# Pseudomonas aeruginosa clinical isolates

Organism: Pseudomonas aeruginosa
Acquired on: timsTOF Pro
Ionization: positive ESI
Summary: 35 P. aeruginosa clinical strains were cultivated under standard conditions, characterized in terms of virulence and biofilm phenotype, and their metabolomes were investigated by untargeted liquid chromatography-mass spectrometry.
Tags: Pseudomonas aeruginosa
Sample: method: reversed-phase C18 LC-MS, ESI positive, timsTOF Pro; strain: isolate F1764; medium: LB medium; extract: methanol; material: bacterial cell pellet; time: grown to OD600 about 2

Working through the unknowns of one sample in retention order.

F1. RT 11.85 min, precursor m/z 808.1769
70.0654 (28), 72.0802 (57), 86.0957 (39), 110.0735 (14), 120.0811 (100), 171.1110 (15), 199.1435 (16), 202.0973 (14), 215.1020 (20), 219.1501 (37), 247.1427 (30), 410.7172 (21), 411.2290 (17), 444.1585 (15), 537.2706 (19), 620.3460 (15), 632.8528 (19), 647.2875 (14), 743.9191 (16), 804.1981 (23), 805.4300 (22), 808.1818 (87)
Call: By mass alone: 120.0811 C8H10N+, 86.0957 C5H12N+, 72.0802 C4H10N+, 70.0654 C4H8N+. Possible markers: 120.0811 (phenylalanine immonium), 86.0957 (leucine or isoleucine immonium), 70.0654 (proline immonium).

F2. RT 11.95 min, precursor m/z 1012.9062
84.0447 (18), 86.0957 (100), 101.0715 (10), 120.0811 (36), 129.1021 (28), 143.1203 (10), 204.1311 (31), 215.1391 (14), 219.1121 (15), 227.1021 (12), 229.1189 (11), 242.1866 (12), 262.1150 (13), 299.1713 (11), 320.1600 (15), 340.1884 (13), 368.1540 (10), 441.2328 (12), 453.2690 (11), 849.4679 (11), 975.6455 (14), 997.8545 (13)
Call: By mass alone: 120.0811 C8H10N+, 101.0715 C4H9N2O+, 86.0957 C5H12N+, 84.0447 C4H6NO+. Possible markers: 120.0811 (phenylalanine immonium), 86.0957 (leucine or isoleucine immonium), 84.0447 (glutamate or glutamine fragment).

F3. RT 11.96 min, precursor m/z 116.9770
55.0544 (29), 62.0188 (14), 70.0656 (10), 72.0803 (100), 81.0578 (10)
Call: Best ion formula, uncertain: C2H6KOS+. This ion alone may not settle the call. Some main peaks are unassigned, so the spectrum may be mixed.
